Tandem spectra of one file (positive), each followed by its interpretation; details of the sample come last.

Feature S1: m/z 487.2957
tall, 50-100%: 375.172 [C21H28O4P+] | medium, 10-50%: 319.109 [C17H20O4P+] / 431.234 [C25H36O4P+ loss of C4H8]
ID: [M+H]+ of C29H43O4P; best candidate, uncertain: CC(C)(C)c1cc2c(c(C(C)(C)C)c1)OP(=O)(O)Oc1c(cc(C(C)(C)C)cc1C(C)(C)C)C2. Eluted at 6.1 min.
Ranked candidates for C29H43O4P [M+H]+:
CC(C)(C)c1cc2c(c(C(C)(C)C)c1)OP(=O)(O)Oc1c(cc(C(C)(C)C)cc1C(C)(C)C)C2 0.54
CC(C)(C)c1ccc2c(C(C)(C)C)c1Cc1c(C(C)(C)C)ccc(c1C(C)(C)C)OP(=O)(O)O2 0.04
COP1(=O)Oc2c(cc(C(C)(C)C)cc2C(C)(C)C)-c2cc(C(C)(C)C)cc(C(C)(C)C)c2O1 0.04
CC(C)(C)c1cc2c(c(C(C)(C)C)c1)Cc1c(cc(C(C)(C)C)cc1C(C)(C)C)OP(=O)(O)O2 0.04
none of these 0.34

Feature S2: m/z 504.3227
tall, 50-100%: 375.172 [C21H28O4P+] / 431.234 [C25H36O4P+ loss of C4H11N] | medium, 10-50%: 487.296 [C29H44O4P+ loss of NH3] | short, 0-10%: 319.109 [C17H20O4P+]
ID: Ion formula probably C29H47NO4P+. Eluted at 5.1 min.
Ranked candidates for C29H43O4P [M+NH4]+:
CC(C)(C)c1cc2c(c(C(C)(C)C)c1)OP(=O)(O)Oc1c(cc(C(C)(C)C)cc1C(C)(C)C)C2 0.47
none of these 0.53

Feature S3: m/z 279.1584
tall, 50-100%: 149.023 [C8H5O3+]
ID: [M+H]+ of C16H22O4; a weak lead is Dibutyl phthalate, CCCCOC(=O)c1ccccc1C(=O)OCCCC or something close to it. Class: Benzene and substituted derivatives. Eluted at 5.2 min.
Ranked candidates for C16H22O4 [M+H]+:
Dibutyl phthalate, CCCCOC(=O)c1ccccc1C(=O)OCCCC 0.52
Diisobutyl phthalate, CC(C)COC(=O)c1ccccc1C(=O)OCC(C)C 0.07
MEHP, CCCCC(CC)COC(=O)c1ccccc1C(=O)O 0.05
none of these 0.36

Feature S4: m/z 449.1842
tall, 50-100%: 117.010 / 147.021 [C5H8O3P+] / 243.018 [C6H13O6P2+] | medium, 10-50%: 149.036 [C5H10O3P+] / 165.031 [C5H10O4P+] / 179.047 [C6H12O4P+] / 213.008 [C5H11O5P2+] / 361.096 [C15H23O6P2+ loss of C5H12O] / 417.159 [C19H31O6P2+ loss of CH4O] | short, 0-10%: 97.005 [CH6O3P+] / 159.020 [C6H8O3P+] / 197.057 / 210.992 [C5H9O5P2+] / 211.052 [C10H12O3P+] / 215.083 [C10H16O3P+] / 323.177 [C18H28O3P+] / 331.086 / 353.188 [C19H30O4P+ loss of CH5O3P] / 371.198 / 387.149 [C18H29O5P2+ loss of C2H6O2] / 449.186 [precursor]
ID: Ion formula probably C20H35O7P2+. Eluted at 6.4 min.

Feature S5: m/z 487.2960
tall, 50-100%: 375.172 [C21H28O4P+] | medium, 10-50%: 319.109 [C17H20O4P+] / 431.234 [C25H36O4P+ loss of C4H8]
ID: [M+H]+ of C29H43O4P; best candidate, uncertain: CC(C)(C)c1cc2c(c(C(C)(C)C)c1)OP(=O)(O)Oc1c(cc(C(C)(C)C)cc1C(C)(C)C)C2. Eluted at 5.1 min.
Ranked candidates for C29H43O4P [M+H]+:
CC(C)(C)c1cc2c(c(C(C)(C)C)c1)OP(=O)(O)Oc1c(cc(C(C)(C)C)cc1C(C)(C)C)C2 0.54
CC(C)(C)c1ccc2c(C(C)(C)C)c1Cc1c(C(C)(C)C)ccc(c1C(C)(C)C)OP(=O)(O)O2 0.04
COP1(=O)Oc2c(cc(C(C)(C)C)cc2C(C)(C)C)-c2cc(C(C)(C)C)cc(C(C)(C)C)c2O1 0.04
CC(C)(C)c1cc2c(c(C(C)(C)C)c1)Cc1c(cc(C(C)(C)C)cc1C(C)(C)C)OP(=O)(O)O2 0.04
none of these 0.34

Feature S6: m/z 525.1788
tall, 50-100%: 469.117 [C21H27O8P2+ loss of C4H8] | medium, 10-50%: 337.023 [C11H15O8P2+] / 413.055 [C17H19O8P2+] / 525.181 [precursor] | short, 0-10%: 147.117 [C11H15+] / 239.047
ID: Ion formula probably C25H35O8P2+. Eluted at 5.3 min.
Ranked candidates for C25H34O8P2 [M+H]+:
CC(C)(C)c1ccc(OP2(=O)OCC3(COP(=O)(Oc4ccccc4)OC3)CO2)c(C(C)(C)C)c1 (in silico) 0.13
none of these 0.87

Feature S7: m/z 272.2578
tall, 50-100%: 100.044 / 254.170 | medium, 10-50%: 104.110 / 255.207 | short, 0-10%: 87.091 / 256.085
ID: Ion formula probably C16H34NO2+. This scan alone may not settle the call. Eluted at 5.6 min.

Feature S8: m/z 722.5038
tall, 50-100%: 133.086 [C6H13O3+] / 247.206 [C17H27O+] / 291.232 [C19H31O2+] | medium, 10-50%: 121.065 [C8H9O+] / 147.080 [C10H11O+] / 165.091 [C10H13O2+] / 177.112 [C8H17O4+] | short, 0-10%: 131.070 [C6H11O3+] / 135.081 / 149.096 [C10H13O+] / 163.112 [C11H15O+] / 175.097 [C8H15O4+] / 191.107 [C12H15O2+] / 193.122 [C12H17O2+] / 209.117 [C12H17O3+] / 273.221 [C19H29O+] / 289.253
ID: [M+NH4]+ of C37H68O12; a weak lead is CCCCCCCCCc1ccc(OCCOCCOCCOCCOCCOCCOCCOCCOCCOCCOCCO)cc1 or something close to it. Eluted at 6.4 min.
Ranked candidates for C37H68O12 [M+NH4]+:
CCCCCCCCCc1ccc(OCCOCCOCCOCCOCCOCCOCCOCCOCCOCCOCCO)cc1 0.39
CCCCCCC(C)(C)c1ccc(OCCOCCOCCOCCOCCOCCOCCOCCOCCOCCOCCO)cc1 0.05
CCC(C)CCC(CC)c1ccc(OCCOCCOCCOCCOCCOCCOCCOCCOCCOCCOCCO)cc1 0.05
CCCCCC(C)(CC)c1ccc(OCCOCCOCCOCCOCCOCCOCCOCCOCCOCCOCCO)cc1 0.04
none of these 0.47

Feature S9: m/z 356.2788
tall, 50-100%: 227.127 [C12H19O4+] | medium, 10-50%: 121.065 [C8H9O+] / 133.086 / 165.091 [C10H13O2+] / 267.999 / 286.009 | short, 0-10%: 139.075 [C8H11O2+] / 209.117 / 266.999 / 285.009
ID: [M+NH4]+ of C20H34O4; a weak lead is CC(C)(C)CC(C)(C)c1ccc(OCCOCCOCCO)cc1 or something close to it. Eluted at 6.3 min.
Ranked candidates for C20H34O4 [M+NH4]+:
CC(C)(C)CC(C)(C)c1ccc(OCCOCCOCCO)cc1 0.41
CCCCCC(C)(C)c1ccc(OCCOCCOCCO)cc1 0.06
none of these 0.53

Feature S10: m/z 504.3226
tall, 50-100%: 375.172 [C21H28O4P+] / 431.234 [C25H36O4P+ loss of C4H11N] | medium, 10-50%: 487.297 [C29H44O4P+ loss of NH3] | short, 0-10%: 319.109 [C17H20O4P+]
ID: [M+NH4]+ of C29H43O4P; best candidate, uncertain: CC(C)(C)c1cc2c(c(C(C)(C)C)c1)OP(=O)(O)Oc1c(cc(C(C)(C)C)cc1C(C)(C)C)C2. Eluted at 5.9 min.
Ranked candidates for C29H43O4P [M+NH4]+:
CC(C)(C)c1cc2c(c(C(C)(C)C)c1)OP(=O)(O)Oc1c(cc(C(C)(C)C)cc1C(C)(C)C)C2 0.62
none of these 0.38

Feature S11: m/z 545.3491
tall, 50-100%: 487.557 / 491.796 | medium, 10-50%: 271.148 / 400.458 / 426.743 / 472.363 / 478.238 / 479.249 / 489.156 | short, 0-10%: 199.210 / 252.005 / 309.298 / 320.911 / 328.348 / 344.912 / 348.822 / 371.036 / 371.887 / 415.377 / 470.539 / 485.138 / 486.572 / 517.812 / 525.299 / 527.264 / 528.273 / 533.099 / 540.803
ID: Ion formula probably C31H50N2O4P+. Another ion of the same compound would help confirm this. Much of the strong signal is not assigned to this ion. Eluted at 6.3 min.

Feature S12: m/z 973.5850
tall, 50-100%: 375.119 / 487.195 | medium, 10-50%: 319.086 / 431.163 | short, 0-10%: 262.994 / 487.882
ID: Ion formula probably C58H87O8P2+. This scan alone may not settle the call. Eluted at 5.8 min.
Ranked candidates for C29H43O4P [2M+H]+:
CC(C)(C)c1cc2c(c(C(C)(C)C)c1)OP(=O)(O)Oc1c(cc(C(C)(C)C)cc1C(C)(C)C)C2 0.30
none of these 0.70

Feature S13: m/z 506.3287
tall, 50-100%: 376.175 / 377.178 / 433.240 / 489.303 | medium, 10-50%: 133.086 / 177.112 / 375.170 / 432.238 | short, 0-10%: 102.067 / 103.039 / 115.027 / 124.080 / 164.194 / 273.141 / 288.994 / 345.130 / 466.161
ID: Ion formula probably C29H47NO4P+. The selected precursor is its M+2 isotope peak. Eluted at 5.6 min.

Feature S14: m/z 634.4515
tall, 50-100%: 133.086 [C6H13O3+] / 247.206 [C17H27O+] / 291.232 [C19H31O2+] | medium, 10-50%: 121.065 [C8H9O+] / 147.080 [C10H11O+] / 165.091 [C10H13O2+] / 177.112 [C8H17O4+] / 209.117 [C12H17O3+] | short, 0-10%: 131.070 [C6H11O3+] / 149.096 [C10H13O+] / 163.112 [C11H15O+] / 175.096 / 191.106 [C12H15O2+] / 193.122 / 221.139 / 273.221 [C19H29O+] / 289.252 / 335.257 [C21H35O3+]
ID: [M+NH4]+ of C33H60O10; best candidate, uncertain: Nonoxynol-9, CCCCCCCCCc1ccc(OCCOCCOCCOCCOCCOCCOCCOCCOCCO)cc1. Eluted at 6.5 min.
Ranked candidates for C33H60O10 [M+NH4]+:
Nonoxynol-9, CCCCCCCCCc1ccc(OCCOCCOCCOCCOCCOCCOCCOCCOCCO)cc1 0.52
CCC(C)CCC(CC)c1ccc(OCCOCCOCCOCCOCCOCCOCCOCCOCCO)cc1 0.07
CCC(C)CC(C)(CC)c1ccc(OCCOCCOCCOCCOCCOCCOCCOCCOCCO)cc1 0.06
CCCCCCC(C)(C)c1ccc(OCCOCCOCCOCCOCCOCCOCCOCCOCCO)cc1 0.05
none of these 0.30

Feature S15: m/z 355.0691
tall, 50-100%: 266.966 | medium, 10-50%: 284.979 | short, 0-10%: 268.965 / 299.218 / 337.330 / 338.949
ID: Reads as siloxane background ion. This scan alone may not settle the call. Eluted at 6.4 min.

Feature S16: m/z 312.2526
tall, 50-100%: 183.101 [C10H15O3+] | medium, 10-50%: 121.065 [C8H9O+] / 165.091 [C10H13O2+] | short, 0-10%: 95.049 [C6H7O+] / 312.253 [precursor]
ID: [M+NH4]+ of C18H30O3; best candidate, uncertain: NP-40, CC(C)(C)CC(C)(C)c1ccc(OCCOCCO)cc1. Eluted at 6.5 min.
Ranked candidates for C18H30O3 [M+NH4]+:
NP-40, CC(C)(C)CC(C)(C)c1ccc(OCCOCCO)cc1 0.50
none of these 0.50

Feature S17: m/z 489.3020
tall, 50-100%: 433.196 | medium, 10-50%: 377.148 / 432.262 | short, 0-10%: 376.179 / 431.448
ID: Ion formula probably C29H44O4P+. The selected precursor is its M+2 isotope peak. Eluted at 5.5 min.

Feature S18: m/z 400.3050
tall, 50-100%: 271.154 [C14H23O5+] | medium, 10-50%: 121.065 [C8H9O+] / 133.086 / 165.091 [C10H13O2+] / 209.117 [C12H17O3+] | short, 0-10%: 177.112 / 183.102 / 233.190 / 277.217
ID: [M+NH4]+ of C22H38O5; best candidate, uncertain: Triton X-45(n=4), CC(C)(C)CC(C)(C)c1ccc(OCCOCCOCCOCCO)cc1. Eluted at 6.3 min.
Ranked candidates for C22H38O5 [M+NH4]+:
Triton X-45(n=4), CC(C)(C)CC(C)(C)c1ccc(OCCOCCOCCOCCO)cc1 0.64
CCCCCC(C)(C)c1ccc(OCCOCCOCCOCCO)cc1 0.04
none of these 0.32

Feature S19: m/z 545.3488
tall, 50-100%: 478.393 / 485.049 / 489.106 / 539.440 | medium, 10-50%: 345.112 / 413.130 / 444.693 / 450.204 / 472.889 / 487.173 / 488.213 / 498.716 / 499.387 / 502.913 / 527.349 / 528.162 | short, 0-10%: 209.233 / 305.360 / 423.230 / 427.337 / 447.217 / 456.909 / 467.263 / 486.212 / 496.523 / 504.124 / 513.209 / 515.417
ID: Ion formula probably C31H50N2O4P+. Another ion of the same compound would help confirm this. Much of the strong signal is not assigned to this ion. Eluted at 5.2 min.

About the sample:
Instrument: LTQ Velos ETD
Sample metadata: run type: pooled QC; method: lipidomics LC-MS/MS positive mode
Title: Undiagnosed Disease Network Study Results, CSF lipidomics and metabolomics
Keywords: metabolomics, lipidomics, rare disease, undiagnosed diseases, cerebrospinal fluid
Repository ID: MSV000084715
